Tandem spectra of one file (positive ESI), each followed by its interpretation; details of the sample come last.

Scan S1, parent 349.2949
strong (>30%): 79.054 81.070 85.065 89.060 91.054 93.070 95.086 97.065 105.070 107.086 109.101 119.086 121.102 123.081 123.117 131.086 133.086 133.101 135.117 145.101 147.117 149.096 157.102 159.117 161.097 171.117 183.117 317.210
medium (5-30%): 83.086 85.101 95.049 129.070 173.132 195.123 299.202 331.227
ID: C19H41O5+; most likely C19H40O5 as [M+H]+. No structure assigned. Class: Organooxygen compounds. This scan alone may not settle the call. Confidence 0.92. Observed at 633 s.
Peaks:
- 79.054 C6H7+
- 81.070 C6H9+
- 83.086 C6H11+
- 85.065 C5H9O+
- 85.101 C6H13+
- 91.054 C7H7+
- 93.070 C7H9+
- 95.049 C6H7O+
- 95.086 C7H11+
- 97.065 C6H9O+
- 105.070 C8H9+
- 107.086 C8H11+
- 109.101 C8H13+
- 119.086 C9H11+
- 121.102 C9H13+
- 123.081 C8H11O+
- 123.117 C9H15+
- 131.086 C10H11+
- 133.101 C10H13+
- 135.117 C10H15+
- 145.101 C11H13+
- 147.117 C11H15+
- 149.096 C10H13O+
- 159.117 C12H15+ (C7H26O5 lost)
- 173.132 C13H17+ (C6H24O5 lost)
- 195.123 C8H19O5+ (C11H22 lost)
Possible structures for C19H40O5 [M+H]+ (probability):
- 2-[2-[2-(2-undecoxyethoxy)ethoxy]ethoxy]ethanol, CCCCCCCCCCCOCCOCCOCCOCCO (0.24)
- something else (0.76)

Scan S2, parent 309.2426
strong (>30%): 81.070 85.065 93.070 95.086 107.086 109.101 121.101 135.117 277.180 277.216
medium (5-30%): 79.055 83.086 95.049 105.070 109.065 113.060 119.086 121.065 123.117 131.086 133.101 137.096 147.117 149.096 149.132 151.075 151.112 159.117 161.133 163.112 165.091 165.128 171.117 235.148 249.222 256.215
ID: C19H33O3+; most likely C19H32O3 as [M+H]+. No structure assigned. Confidence 0.83. Observed at 639 s.
Peaks:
- 79.055 C6H7+
- 81.070 C6H9+
- 83.086 C6H11+
- 85.065 C5H9O+
- 93.070 C7H9+
- 95.049 C6H7O+
- 95.086 C7H11+
- 105.070 C8H9+
- 107.086 C8H11+
- 109.065 C7H9O+
- 109.101 C8H13+
- 113.060 C6H9O2+ (C13H24O lost)
- 119.086 C9H11+ (C10H22O3 lost)
- 121.065 C8H9O+ (C11H24O2 lost)
- 121.101 C9H13+ (C10H20O3 lost)
- 123.117 C9H15+ (C10H18O3 lost)
- 131.086 C10H11+ (C9H22O3 lost)
- 133.101 C10H13+ (C9H20O3 lost)
- 135.117 C10H15+ (C9H18O3 lost)
- 137.096 C9H13O+ (C10H20O2 lost)
- 147.117 C11H15+ (C8H18O3 lost)
- 149.096 C10H13O+ (C9H20O2 lost)
- 149.132 C11H17+ (C8H16O3 lost)
- 151.075 C9H11O2+ (C10H22O lost)
- 151.112 C10H15O+ (C9H18O2 lost)
- 159.117 C12H15+ (C7H18O3 lost)
- 161.133 C12H17+ (C7H16O3 lost)
- 163.112 C11H15O+ (C8H18O2 lost)
- 165.091 C10H13O2+ (C9H20O lost)
- 165.128 C11H17O+ (C8H16O2 lost)
- 249.222 C17H29O+ (C2H4O2 lost)
- 277.216 C18H29O2+ (CH4O lost)

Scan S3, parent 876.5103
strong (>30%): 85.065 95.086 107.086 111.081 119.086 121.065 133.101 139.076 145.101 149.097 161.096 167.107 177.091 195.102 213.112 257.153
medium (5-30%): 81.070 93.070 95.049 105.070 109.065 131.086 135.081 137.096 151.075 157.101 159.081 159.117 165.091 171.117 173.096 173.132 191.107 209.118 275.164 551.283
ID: [M+NH4]+ of C47H70O14; a weak lead is CC1=CC(C)CC2(C)CCC(O2)C23CCC(C)(CC(O2)C2OC(C)(CC2=O)C2OC4(CCCC(O4)C(C)C(=O)OC4CC(C5(O)OCCC(C)C5O)OC4C=C1)CCC2O)O3 or something close to it. Confidence 0.51. Observed at 645 s.
Peaks:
- 81.070 C6H9+
- 85.065 C5H9O+
- 93.070 C7H9+
- 95.049 C6H7O+
- 95.086 C7H11+
- 105.070 C8H9+
- 107.086 C8H11+
- 109.065 C7H9O+
- 111.081 C7H11O+
- 119.086 C9H11+
- 121.065 C8H9O+
- 131.086 C10H11+
- 133.101 C10H13+
- 135.081 C9H11O+
- 137.096 C9H13O+
- 139.076 C8H11O2+
- 145.101 C11H13+
- 149.097 C10H13O+
- 151.075 C9H11O2+
- 157.101 C12H13+
- 159.081 C11H11O+
- 159.117 C12H15+
- 161.096 C11H13O+
- 165.091 C10H13O2+
- 167.107 C10H15O2+
- 171.117 C13H15+
- 173.096 C12H13O+
- 173.132 C13H17+
- 177.091 C11H13O2+
- 191.107 C12H15O2+
- 195.102 C11H15O3+
- 209.118 C12H17O3+
- 213.112 C11H17O4+
- 257.153 C17H21O2+
- 275.164 C17H23O3+

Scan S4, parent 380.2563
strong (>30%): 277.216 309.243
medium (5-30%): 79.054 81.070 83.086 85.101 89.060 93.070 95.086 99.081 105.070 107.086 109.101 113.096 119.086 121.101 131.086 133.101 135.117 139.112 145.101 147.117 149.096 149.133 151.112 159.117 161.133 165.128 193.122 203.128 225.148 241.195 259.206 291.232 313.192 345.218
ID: Ranked ion formulas (unconfirmed): C18H39NO5P+ (100% of fragment height). Low-mass fragments fit 165.128 C11H17O+, 161.133 C12H17+, 159.117 C12H15+, 151.112 C10H15O+, 149.133 C11H17+, 149.096 C10H13O+, 147.117 C11H15+, 145.101 C11H13+, 139.112 C9H15O+, 135.117 C10H15+, 133.101 C10H13+, 131.086 C10H11+, 121.101 C9H13+, 119.086 C9H11+, 113.096 C7H13O+, 109.101 C8H13+, 107.086 C8H11+, 105.070 C8H9+, 99.081 C6H11O+, 95.086 C7H11+, 93.070 C7H9+, 89.060 C4H9O2+, 85.101 C6H13+, 83.086 C6H11+, 81.070 C6H9+, 79.054 C6H7+. Observed at 637 s.

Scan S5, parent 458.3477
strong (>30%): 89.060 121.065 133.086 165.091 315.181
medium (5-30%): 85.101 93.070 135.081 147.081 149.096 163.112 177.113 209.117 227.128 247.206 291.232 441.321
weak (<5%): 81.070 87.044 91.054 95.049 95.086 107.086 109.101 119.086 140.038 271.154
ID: [M+NH4]+ of C25H44O6; a weak lead is CCCCCCCCCc1ccc(OCCOCCOCCOCCOCCO)cc1 or something close to it. Class: Benzene and substituted derivatives. Confidence 0.51. Observed at 636 s.
Peaks:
- 85.101 C6H13+
- 87.044 C4H7O2+
- 91.054 C7H7+
- 93.070 C7H9+
- 107.086 C8H11+
- 109.101 C8H13+
- 121.065 C8H9O+
- 135.081 C9H11O+
- 147.081 C10H11O+
- 149.096 C10H13O+
- 163.112 C11H15O+
- 165.091 C10H13O2+
- 209.117 C12H17O3+
- 227.128 C12H19O4+
- 247.206 C17H27O+
- 271.154 C14H23O5+ (C11H25NO lost)
- 315.181 C16H27O6+ (C9H21N lost)
- 441.321 C25H45O6+ (NH3 lost)
Possible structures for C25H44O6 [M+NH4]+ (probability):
- CCCCCCC(C)(C)c1ccc(OCCOCCOCCOCCOCCO)cc1 (0.28)
- CCCCCCCCCc1ccc(OCCOCCOCCOCCOCCO)cc1 (0.14)
- something else (0.58)

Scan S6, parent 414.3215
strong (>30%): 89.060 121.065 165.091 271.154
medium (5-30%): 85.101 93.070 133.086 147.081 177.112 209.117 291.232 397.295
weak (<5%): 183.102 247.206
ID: C23H44NO5+; most likely C23H40O5 as [M+NH4]+. No structure assigned. Confidence 1.00. Observed at 635 s.
Peaks:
- 85.101 C6H13+
- 93.070 C7H9+
- 121.065 C8H9O+
- 147.081 C10H11O+
- 165.091 C10H13O2+
- 183.102 C10H15O3+
- 209.117 C12H17O3+
- 271.154 C14H23O5+ (C9H21N lost)
- 397.295 C23H41O5+ (NH3 lost)
Possible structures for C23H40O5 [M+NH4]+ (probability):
- CCCCCCC(C)(C)c1ccc(OCCOCCOCCOCCO)cc1 (0.30)
- something else (0.70)

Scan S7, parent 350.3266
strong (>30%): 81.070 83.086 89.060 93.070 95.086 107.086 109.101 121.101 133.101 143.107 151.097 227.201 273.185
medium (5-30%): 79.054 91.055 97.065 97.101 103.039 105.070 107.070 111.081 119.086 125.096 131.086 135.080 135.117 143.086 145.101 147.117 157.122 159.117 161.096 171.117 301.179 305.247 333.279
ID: C19H44NO4+; most likely C19H40O4 as [M+NH4]+. No structure assigned. This scan alone may not settle the call. Confidence 0.84. Observed at 633 s.
Peaks:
- 79.054 C6H7+
- 81.070 C6H9+
- 83.086 C6H11+
- 91.055 C7H7+
- 93.070 C7H9+
- 95.086 C7H11+
- 97.065 C6H9O+
- 97.101 C7H13+
- 103.039 C4H7O3+
- 105.070 C8H9+
- 107.070 C4H11O3+
- 107.086 C8H11+
- 109.101 C8H13+
- 111.081 C7H11O+
- 119.086 C9H11+
- 121.101 C9H13+
- 125.096 C8H13O+
- 133.101 C10H13+
- 135.117 C10H15+
- 143.107 C8H15O2+
- 147.117 C11H15+
- 151.097 C6H15O4+ (C13H29N lost)
- 157.122 C9H17O2+ (C10H27NO2 lost)

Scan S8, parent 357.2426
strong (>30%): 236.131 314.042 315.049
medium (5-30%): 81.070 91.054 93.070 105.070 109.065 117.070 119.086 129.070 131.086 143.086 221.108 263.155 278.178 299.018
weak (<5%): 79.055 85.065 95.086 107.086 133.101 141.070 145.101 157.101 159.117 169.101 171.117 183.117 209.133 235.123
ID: Tentative composition C23H33O3+. This scan alone may not settle the call. Some main peaks are unassigned, so the spectrum may be mixed. Observed at 645 s.

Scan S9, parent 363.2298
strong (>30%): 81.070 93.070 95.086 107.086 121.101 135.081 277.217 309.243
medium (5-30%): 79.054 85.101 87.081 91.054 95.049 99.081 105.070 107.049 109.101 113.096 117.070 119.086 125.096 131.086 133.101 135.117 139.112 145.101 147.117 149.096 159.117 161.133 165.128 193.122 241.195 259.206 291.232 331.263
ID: Ranked ion formulas (unconfirmed): C18H36O5P+ (90% of fragment height). Low-mass fragments fit 165.128 C11H17O+, 161.133 C12H17+, 159.117 C12H15+, 149.096 C10H13O+, 147.117 C11H15+, 145.101 C11H13+, 139.112 C9H15O+, 135.117 C10H15+, 135.081 C9H11O+, 133.101 C10H13+, 131.086 C10H11+, 125.096 C8H13O+, 121.101 C9H13+, 119.086 C9H11+, 117.070 C9H9+, 113.096 C7H13O+, 109.101 C8H13+, 107.086 C8H11+, 107.049 C7H7O+, 105.070 C8H9+, 99.081 C6H11O+, 95.086 C7H11+, 95.049 C6H7O+, 93.070 C7H9+, 91.054 C7H7+, 87.081 C5H11O+, 85.101 C6H13+, 81.070 C6H9+, 79.054 C6H7+. Observed at 637 s.

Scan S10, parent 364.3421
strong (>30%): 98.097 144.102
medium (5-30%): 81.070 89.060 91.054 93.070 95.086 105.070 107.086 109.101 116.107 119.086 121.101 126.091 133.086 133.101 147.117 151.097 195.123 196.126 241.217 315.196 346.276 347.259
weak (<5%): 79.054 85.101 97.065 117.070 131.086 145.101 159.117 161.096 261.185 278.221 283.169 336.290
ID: Tentative composition C20H46NO4+. This scan alone may not settle the call. Confidence 0.72. Observed at 633 s.
Peaks:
- 81.070 C6H9+
- 91.054 C7H7+
- 93.070 C7H9+
- 95.086 C7H11+
- 105.070 C8H9+
- 107.086 C8H11+
- 109.101 C8H13+
- 119.086 C9H11+
- 121.101 C9H13+
- 133.101 C10H13+
- 147.117 C11H15+
- 151.097 C6H15O4+

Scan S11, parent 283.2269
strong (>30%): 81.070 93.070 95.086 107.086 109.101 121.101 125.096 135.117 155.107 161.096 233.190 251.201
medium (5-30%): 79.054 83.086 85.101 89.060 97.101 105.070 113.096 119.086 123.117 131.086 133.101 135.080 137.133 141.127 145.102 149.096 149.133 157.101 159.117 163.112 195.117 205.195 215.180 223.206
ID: Tentatively the lipid FA 16:2;O methyl ester (C17H30O3, [M+H]+). Confidence 0.81. Observed at 641 s.
Peaks:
- 79.054 C6H7+
- 81.070 C6H9+
- 83.086 C6H11+
- 85.101 C6H13+ (C11H18O3 lost)
- 93.070 C7H9+ (C10H22O3 lost)
- 95.086 C7H11+ (C10H20O3 lost)
- 97.101 C7H13+ (C10H18O3 lost)
- 105.070 C8H9+ (C9H22O3 lost)
- 107.086 C8H11+ (C9H20O3 lost)
- 109.101 C8H13+ (C9H18O3 lost)
- 113.096 C7H13O+ (C10H18O2 lost)
- 119.086 C9H11+ (C8H20O3 lost)
- 121.101 C9H13+ (C8H18O3 lost)
- 123.117 C9H15+ (C8H16O3 lost)
- 125.096 C8H13O+ (C9H18O2 lost)
- 131.086 C10H11+ (C7H20O3 lost)
- 133.101 C10H13+ (C7H18O3 lost)
- 135.080 C9H11O+ (C8H20O2 lost)
- 135.117 C10H15+ (C7H16O3 lost)
- 137.133 C10H17+ (C7H14O3 lost)
- 141.127 C9H17O+ (C8H14O2 lost)
- 145.102 C11H13+ (C6H18O3 lost)
- 149.096 C10H13O+ (C7H18O2 lost)
- 149.133 C11H17+ (C6H14O3 lost)
- 155.107 C9H15O2+ (C8H16O lost)
- 205.195 C15H25+ (C2H6O3 lost)
- 215.180 C16H23+ (CH8O3 lost)
- 223.206 C15H27O+ (C2H4O2 lost)
- 233.190 C16H25O+ (CH6O2 lost)
- 251.201 C16H27O2+ (CH4O lost)

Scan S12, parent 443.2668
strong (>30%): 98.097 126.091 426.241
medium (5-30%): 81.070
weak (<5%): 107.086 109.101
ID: Ranked ion formulas (unconfirmed): C27H36N2NaO2+ (97% of fragment height). Precursor loses NH3 to 426.241. Low-mass fragments fit 126.091 C7H12NO+, 98.097 C6H12N+, 81.070 C6H9+. Observed at 638 s.

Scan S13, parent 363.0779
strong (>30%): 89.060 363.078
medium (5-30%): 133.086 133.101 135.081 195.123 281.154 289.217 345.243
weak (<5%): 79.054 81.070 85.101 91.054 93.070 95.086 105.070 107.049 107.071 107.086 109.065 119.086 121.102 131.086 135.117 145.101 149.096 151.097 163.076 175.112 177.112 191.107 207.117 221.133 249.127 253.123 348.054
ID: Ranked ion formulas (unconfirmed): C14H20ClN2O5S+ (84% of fragment height). Low-mass fragments fit 151.097 C6H15O4+, 149.096 C10H13O+, 145.101 C11H13+, 135.117 C10H15+, 135.081 C9H11O+, 133.101 C10H13+, 133.086 C6H13O3+, 131.086 C10H11+, 121.102 C9H13+, 119.086 C9H11+, 107.086 C8H11+, 107.071 C4H11O3+, 107.049 C7H7O+, 105.070 C8H9+, 95.086 C7H11+, 93.070 C7H9+, 91.054 C7H7+, 89.060 C4H9O2+, 85.101 C6H13+, 81.070 C6H9+, 79.054 C6H7+. Observed at 642 s.

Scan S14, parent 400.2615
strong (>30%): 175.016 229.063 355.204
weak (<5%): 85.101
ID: Ranked ion formulas (unconfirmed): C21H39NO4P+ (100% of fragment height). If C21H39NO4P+: assigned ions: 355.204 C19H32O4P+, 229.063 C10H14O4P+, 175.016 C6H8O4P+. Precursor loses C2H7N to 355.204. Observed at 639 s.

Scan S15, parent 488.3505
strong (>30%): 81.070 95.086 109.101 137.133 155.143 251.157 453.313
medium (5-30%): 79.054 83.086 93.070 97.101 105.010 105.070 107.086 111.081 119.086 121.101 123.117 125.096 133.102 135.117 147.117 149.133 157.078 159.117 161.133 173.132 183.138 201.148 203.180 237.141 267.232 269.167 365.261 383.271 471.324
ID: Ranked ion formulas (unconfirmed): C27H51ClNO4+ (96% of fragment height). Precursor loses H2O + NH3 to 453.313. Low-mass fragments fit 173.132 C13H17+, 161.133 C12H17+, 159.117 C12H15+, 155.143 C10H19O+, 149.133 C11H17+, 147.117 C11H15+, 137.133 C10H17+, 135.117 C10H15+, 133.102 C10H13+, 125.096 C8H13O+, 123.117 C9H15+, 121.101 C9H13+, 119.086 C9H11+, 111.081 C7H11O+, 109.101 C8H13+, 107.086 C8H11+, 105.070 C8H9+, 97.101 C7H13+, 95.086 C7H11+, 93.070 C7H9+, 83.086 C6H11+, 81.070 C6H9+, 79.054 C6H7+. Observed at 640 s.

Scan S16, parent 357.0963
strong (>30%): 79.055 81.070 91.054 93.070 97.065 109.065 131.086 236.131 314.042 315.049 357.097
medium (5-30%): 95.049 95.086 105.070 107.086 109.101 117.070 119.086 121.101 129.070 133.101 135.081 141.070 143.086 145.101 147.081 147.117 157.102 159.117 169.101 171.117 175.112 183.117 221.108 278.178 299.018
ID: Ranked ion formulas (unconfirmed): C19H22BrN2+ (89% of fragment height). Precursor loses C3H6 to 315.049. Low-mass fragments fit 171.117 C13H15+, 169.101 C13H13+, 159.117 C12H15+, 157.102 C12H13+, 147.117 C11H15+, 145.101 C11H13+, 143.086 C11H11+, 141.070 C11H9+, 135.081 C9H11O+, 133.101 C10H13+, 131.086 C10H11+, 129.070 C10H9+, 121.101 C9H13+, 119.086 C9H11+, 117.070 C9H9+, 109.101 C8H13+, 109.065 C7H9O+, 107.086 C8H11+, 105.070 C8H9+, 97.065 C6H9O+, 95.086 C7H11+, 95.049 C6H7O+, 93.070 C7H9+, 91.054 C7H7+, 81.070 C6H9+, 79.055 C6H7+. Observed at 647 s.

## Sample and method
Source given for the study: Ocean Environmental Samples
Acquired on: Q Exactive
Study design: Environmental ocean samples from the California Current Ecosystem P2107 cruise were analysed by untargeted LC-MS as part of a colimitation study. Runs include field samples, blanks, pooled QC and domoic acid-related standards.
Method: Q Exactive
Project: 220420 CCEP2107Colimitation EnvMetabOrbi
